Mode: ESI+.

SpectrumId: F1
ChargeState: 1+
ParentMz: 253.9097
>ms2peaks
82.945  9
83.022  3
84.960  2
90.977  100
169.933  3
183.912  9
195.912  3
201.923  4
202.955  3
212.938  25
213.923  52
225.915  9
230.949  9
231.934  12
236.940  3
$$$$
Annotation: Likely inorganic or metal-containing ion. (p = 0.80). Elutes at 277 s.

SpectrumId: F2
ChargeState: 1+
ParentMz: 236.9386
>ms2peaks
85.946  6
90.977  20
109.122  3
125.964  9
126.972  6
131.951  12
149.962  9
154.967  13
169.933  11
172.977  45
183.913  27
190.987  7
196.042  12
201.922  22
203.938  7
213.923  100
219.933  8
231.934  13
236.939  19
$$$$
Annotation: Likely inorganic or metal-containing ion. (p = 0.80). Elutes at 277 s.

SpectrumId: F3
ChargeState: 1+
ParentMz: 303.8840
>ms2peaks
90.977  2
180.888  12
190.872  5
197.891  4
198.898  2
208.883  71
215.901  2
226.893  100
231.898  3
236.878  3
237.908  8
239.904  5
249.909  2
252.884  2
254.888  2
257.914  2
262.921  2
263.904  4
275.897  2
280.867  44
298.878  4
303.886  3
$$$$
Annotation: Likely inorganic or metal-containing ion. (p = 0.80). Elutes at 280 s.

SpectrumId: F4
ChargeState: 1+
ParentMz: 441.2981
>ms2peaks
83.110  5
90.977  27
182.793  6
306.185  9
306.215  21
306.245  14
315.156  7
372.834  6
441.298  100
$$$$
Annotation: Ion formula probably C26H42NaO4+. A better scan would help confirm this. Elutes at 280 s.

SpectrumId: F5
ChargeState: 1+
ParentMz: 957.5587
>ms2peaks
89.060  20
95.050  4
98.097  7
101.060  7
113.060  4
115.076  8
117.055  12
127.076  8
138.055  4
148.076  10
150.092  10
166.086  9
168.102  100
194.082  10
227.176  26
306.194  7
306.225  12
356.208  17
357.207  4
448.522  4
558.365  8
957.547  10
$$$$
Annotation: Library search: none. No confident formula. Small ions: 150.092 C9H12NO+, 127.076 C7H11O2+, 117.055 C5H9O3+, 115.076 C6H11O2+, 101.060 C5H9O2+, 98.097 C6H12N+, 89.060 C4H9O2+. Elutes at 281 s.

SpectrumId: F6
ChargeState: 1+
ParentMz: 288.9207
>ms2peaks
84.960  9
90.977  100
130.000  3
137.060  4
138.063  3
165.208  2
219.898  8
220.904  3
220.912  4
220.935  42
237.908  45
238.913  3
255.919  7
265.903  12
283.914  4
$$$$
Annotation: Likely inorganic or metal-containing ion. (p = 0.80). Elutes at 281 s.

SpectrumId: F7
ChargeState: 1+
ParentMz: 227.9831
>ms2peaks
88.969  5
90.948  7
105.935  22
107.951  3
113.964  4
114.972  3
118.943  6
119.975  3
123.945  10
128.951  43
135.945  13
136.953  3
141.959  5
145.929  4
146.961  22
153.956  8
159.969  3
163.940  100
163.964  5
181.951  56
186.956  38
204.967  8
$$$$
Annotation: Likely inorganic or metal-containing ion. (p = 0.80). Elutes at 282 s.

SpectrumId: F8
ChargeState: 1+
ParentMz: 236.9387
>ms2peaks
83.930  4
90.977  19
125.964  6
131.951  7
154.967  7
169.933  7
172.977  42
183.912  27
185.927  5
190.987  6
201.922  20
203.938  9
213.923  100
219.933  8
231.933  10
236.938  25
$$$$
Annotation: Likely inorganic or metal-containing ion. (p = 0.80). Elutes at 282 s.

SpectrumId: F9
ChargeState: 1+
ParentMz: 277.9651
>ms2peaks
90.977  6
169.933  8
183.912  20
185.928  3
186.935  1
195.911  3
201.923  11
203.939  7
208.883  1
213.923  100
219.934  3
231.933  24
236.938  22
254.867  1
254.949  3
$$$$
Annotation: Likely inorganic or metal-containing ion. (p = 0.80). Elutes at 284 s.

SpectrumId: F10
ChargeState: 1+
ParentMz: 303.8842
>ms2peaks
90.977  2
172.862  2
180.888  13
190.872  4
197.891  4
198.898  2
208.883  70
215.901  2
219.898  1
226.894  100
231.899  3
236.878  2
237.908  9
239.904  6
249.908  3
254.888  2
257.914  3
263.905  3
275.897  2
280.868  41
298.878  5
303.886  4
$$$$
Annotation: Likely inorganic or metal-containing ion. (p = 0.80). Elutes at 285 s.

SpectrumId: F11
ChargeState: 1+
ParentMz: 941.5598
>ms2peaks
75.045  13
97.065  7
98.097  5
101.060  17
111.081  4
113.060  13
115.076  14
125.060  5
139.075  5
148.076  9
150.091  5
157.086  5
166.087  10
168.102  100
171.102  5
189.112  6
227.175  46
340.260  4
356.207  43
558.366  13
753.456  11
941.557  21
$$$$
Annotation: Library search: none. No confident formula. Small ions: 115.076 C6H11O2+, 113.060 C6H9O2+, 101.060 C5H9O2+, 98.097 C6H12N+, 97.065 C6H9O+, 75.045 C3H7O2+. Elutes at 285 s.

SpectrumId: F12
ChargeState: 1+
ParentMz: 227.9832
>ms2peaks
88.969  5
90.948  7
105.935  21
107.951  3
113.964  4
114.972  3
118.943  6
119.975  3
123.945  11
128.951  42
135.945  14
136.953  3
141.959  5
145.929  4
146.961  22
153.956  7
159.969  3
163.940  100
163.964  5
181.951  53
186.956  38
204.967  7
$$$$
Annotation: Likely inorganic or metal-containing ion. (p = 0.80). Elutes at 287 s.

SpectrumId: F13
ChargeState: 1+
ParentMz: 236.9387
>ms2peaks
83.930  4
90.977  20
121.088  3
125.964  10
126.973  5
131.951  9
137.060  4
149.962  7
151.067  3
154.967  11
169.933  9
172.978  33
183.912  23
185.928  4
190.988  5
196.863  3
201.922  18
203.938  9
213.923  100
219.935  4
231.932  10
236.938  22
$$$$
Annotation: Likely inorganic or metal-containing ion. (p = 0.80). Elutes at 287 s.

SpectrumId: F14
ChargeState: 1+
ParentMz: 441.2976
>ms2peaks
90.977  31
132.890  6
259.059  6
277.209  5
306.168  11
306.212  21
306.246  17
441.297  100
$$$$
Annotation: Ion formula probably C26H42NaO4+. A better scan would help confirm this. Elutes at 289 s.

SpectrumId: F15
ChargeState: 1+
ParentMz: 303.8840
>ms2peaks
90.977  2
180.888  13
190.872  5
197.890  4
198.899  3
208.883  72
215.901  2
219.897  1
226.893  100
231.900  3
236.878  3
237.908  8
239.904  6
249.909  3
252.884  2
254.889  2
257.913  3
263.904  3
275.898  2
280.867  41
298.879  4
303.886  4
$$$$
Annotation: Likely inorganic or metal-containing ion. (p = 0.80). Elutes at 290 s.

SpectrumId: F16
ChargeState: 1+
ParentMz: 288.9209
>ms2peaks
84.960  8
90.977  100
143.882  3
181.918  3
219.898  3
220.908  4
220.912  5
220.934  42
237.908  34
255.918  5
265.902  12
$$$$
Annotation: Likely inorganic or metal-containing ion. (p = 0.80). Elutes at 291 s.

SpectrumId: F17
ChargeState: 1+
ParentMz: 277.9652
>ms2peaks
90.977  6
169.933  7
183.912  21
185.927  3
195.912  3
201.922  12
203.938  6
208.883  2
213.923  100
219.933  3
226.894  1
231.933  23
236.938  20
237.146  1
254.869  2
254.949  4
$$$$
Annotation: Likely inorganic or metal-containing ion. (p = 0.80). Elutes at 291 s.

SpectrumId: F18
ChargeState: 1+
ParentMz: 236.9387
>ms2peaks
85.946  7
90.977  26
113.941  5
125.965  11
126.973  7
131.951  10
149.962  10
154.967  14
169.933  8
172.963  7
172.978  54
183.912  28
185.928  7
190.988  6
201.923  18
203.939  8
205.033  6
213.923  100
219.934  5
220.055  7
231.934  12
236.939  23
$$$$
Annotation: Likely inorganic or metal-containing ion. (p = 0.80). Elutes at 293 s.

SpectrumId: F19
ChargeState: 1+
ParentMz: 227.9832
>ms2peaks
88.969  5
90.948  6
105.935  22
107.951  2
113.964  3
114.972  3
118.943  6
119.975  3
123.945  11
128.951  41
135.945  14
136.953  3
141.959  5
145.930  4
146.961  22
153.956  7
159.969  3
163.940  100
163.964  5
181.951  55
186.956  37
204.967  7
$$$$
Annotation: Likely inorganic or metal-containing ion. (p = 0.80). Elutes at 293 s.

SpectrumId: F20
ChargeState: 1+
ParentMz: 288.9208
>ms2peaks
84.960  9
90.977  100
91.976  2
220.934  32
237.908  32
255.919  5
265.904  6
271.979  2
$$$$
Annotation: Likely inorganic or metal-containing ion. (p = 0.80). Elutes at 296 s.

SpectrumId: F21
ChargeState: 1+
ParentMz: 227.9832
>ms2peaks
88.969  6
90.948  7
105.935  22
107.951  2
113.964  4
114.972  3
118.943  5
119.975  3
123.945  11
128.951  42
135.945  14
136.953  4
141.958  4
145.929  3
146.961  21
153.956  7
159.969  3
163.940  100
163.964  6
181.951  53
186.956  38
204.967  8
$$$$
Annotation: Likely inorganic or metal-containing ion. (p = 0.80). Elutes at 298 s.

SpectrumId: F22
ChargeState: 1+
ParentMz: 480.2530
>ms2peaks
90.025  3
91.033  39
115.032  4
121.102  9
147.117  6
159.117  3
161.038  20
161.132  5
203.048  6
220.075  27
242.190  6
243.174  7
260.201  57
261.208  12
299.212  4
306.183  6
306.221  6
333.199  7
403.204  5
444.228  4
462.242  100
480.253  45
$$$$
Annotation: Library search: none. Candidate ion formulas, none certain: C24H38N3O5S+ (score 0.79, explains 97%). If right, neutral C24H37N3O5S, [M+H]+. If C24H38N3O5S+: assigned ions: 462.242 C24H36N3O4S+, 403.204 C22H31N2O3S+, 333.199 C19H29N2OS+, 260.201 C17H26NO+, 243.174 C17H23O+, 242.190 C17H24N+, 161.132 C12H17+, 147.117 C11H15+, 121.102 C9H13+, 91.033 C2H7N2S+. Precursor loses H2O to 462.242. Elutes at 298 s.

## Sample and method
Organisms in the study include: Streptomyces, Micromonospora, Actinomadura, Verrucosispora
Acquired on: Q Exactive
Preparation in this study: Strains grown 7 days in medium A1 at 30 C, broth extracted with EtOAc, dissolved in MeOH at 2 mg/mL; Vanquish UHPLC, Kinetex C18 column, Q Exactive positive mode DDA.
Time: 7 days
Strain: PTE-080
Method: Q Exactive, C18, positive mode
Extract: ethyl acetate
Material: bacterial culture crude extract
Medium: medium A1
Study: Bacterial extracts from Spur Estremadura
